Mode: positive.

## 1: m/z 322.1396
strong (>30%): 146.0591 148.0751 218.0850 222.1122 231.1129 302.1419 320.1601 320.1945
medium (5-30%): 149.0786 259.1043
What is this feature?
Ion formula probably C15H20N3O5+. RT 4.4 min.
Assigned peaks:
- 231.1129 = C13H15N2O2+ loss of C2H5NO3
- 222.1122 = C12H16NO3+
- 148.0751 = C9H10NO+
- 146.0591 = C9H8NO+

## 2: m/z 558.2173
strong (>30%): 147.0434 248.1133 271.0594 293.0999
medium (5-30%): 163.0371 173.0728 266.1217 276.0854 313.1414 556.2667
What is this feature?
Ion formula probably C25H36NO13+. RT 4.5 min.
Assigned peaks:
- 313.1414 = C19H21O4+
- 293.0999 = C15H17O6+
- 276.0854 = C14H14NO5+
- 271.0594 = C15H11O5+
- 266.1217 = C10H20NO7+
- 248.1133 = C10H18NO6+
- 147.0434 = C9H7O2+

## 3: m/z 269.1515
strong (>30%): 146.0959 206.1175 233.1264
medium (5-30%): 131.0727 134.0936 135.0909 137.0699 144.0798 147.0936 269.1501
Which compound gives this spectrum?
Small ions: 146.0959 C10H12N+. No formula scored well. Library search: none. RT 2.0 min.

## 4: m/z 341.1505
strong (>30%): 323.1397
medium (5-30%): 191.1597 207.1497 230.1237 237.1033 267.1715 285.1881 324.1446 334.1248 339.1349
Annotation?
Ion formula probably C19H21N2O4+. RT 4.7 min.

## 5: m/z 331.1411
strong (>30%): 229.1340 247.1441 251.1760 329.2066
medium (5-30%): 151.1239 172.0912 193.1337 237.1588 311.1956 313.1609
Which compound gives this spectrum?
Neutral losses: HPO3 to 251.1760. Small ions: 151.1239 C9H15N2+. No formula scored well. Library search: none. RT 3.9 min.

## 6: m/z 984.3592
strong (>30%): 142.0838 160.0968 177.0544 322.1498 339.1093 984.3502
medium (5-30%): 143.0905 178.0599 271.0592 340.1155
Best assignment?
No formula scored well. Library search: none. RT 4.0 min.

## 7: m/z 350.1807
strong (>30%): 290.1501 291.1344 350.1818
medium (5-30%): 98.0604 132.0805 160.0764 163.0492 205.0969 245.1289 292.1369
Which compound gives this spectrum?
Ion C16H24N5O4+, likely [M+H]+ of C16H23N5O4; structure open. RT 4.2 min.
Assigned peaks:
- 350.1818 = C16H24N5O4+ (precursor)
- 291.1344 = C15H19N2O4+ loss of CH5N3
- 290.1501 = C15H20N3O3+ loss of CH4N2O
- 245.1289 = C14H17N2O2+
- 205.0969 = C11H13N2O2+
- 163.0492 = C8H7N2O2+
- 160.0764 = C10H10NO+
- 132.0805 = C9H10N+
- 98.0604 = C5H8NO+

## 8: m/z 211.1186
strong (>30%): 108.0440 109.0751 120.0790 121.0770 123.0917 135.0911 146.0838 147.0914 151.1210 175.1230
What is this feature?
Small ions: 147.0914 C9H11N2+, 135.0911 C8H11N2+, 123.0917 C7H11N2+. No formula scored well. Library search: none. RT 2.1 min.

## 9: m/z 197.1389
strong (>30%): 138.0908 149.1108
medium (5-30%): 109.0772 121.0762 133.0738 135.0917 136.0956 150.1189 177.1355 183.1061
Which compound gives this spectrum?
Small ions: 109.0772 C6H9N2+. No formula scored well. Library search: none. RT 3.8 min.

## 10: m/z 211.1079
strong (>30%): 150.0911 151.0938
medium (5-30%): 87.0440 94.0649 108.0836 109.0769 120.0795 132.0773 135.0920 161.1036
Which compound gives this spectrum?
Composition C10H15N2O3+; not identified further. This scan alone may not settle the call. RT 4.3 min.

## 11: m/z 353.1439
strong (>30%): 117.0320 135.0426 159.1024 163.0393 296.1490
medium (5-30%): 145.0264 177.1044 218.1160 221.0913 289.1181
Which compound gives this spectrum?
No formula scored well. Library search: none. RT 4.3 min.

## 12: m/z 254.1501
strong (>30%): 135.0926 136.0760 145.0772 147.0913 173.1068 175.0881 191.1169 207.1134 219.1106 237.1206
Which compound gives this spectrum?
Ion C12H20N3O3+, likely [M+H]+ of C12H19N3O3; structure open. RT 3.4 min.
Assigned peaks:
- 207.1134 = C11H15N2O2+ loss of CH5NO
- 191.1169 = C11H15N2O+ loss of CH5NO2
- 173.1068 = C11H13N2+ loss of CH7NO3
- 147.0913 = C9H11N2+
- 136.0760 = C8H10NO+
- 135.0926 = C8H11N2+

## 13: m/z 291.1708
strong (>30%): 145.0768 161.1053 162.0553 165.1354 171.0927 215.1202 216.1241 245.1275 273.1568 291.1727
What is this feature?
Ion C16H23N2O3+, likely [M+H]+ of C16H22N2O3; structure open. RT 3.7 min.
Assigned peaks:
- 291.1727 = C16H23N2O3+ (precursor)
- 245.1275 = C14H17N2O2+ loss of C2H6O
- 216.1241 = C13H16N2O+•
- 171.0927 = C11H11N2+
- 162.0553 = C9H8NO2+
- 145.0768 = C9H9N2+
Structure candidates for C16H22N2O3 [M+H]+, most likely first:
- Procaterol, CCC(NC(C)C)C(O)c1ccc(O)c2nc(O)ccc12, p=10%
- other, p=90%

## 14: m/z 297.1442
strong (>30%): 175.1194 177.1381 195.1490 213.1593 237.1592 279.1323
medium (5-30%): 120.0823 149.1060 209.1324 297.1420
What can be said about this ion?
Ion C14H21N2O5+, likely [M+H]+ of C14H20N2O5; structure open. This scan alone may not settle the call. RT 3.7 min.
Assigned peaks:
- 297.1420 = C14H21N2O5+ (precursor)
- 279.1323 = C14H19N2O4+ loss of H2O
- 213.1593 = C11H21N2O2+ loss of C3O3
- 195.1490 = C11H19N2O+
- 177.1381 = C11H17N2+
- 149.1060 = C9H13N2+
Structure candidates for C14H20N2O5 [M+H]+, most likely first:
- CC(O)C1C(=O)N2C(C(=O)O)=C(C3CNCC3CO)CC12, p=11%
- CC(O)C1C(=O)N2C(C(=O)O)=C(C3CNC(CO)C3)CC12, p=3%
- other, p=86%

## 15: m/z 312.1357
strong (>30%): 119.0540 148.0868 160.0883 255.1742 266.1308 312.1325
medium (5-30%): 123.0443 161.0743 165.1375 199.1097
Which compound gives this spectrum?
Neutral losses: CH2O2 to 266.1308. No formula scored well. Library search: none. RT 4.7 min.

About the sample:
Sample origin: Solanum tuberosum
Instrument: maXis Impact
Flesh color: Red
Treatment: Fries
Strain: All Red
Material: potato tuber
Method: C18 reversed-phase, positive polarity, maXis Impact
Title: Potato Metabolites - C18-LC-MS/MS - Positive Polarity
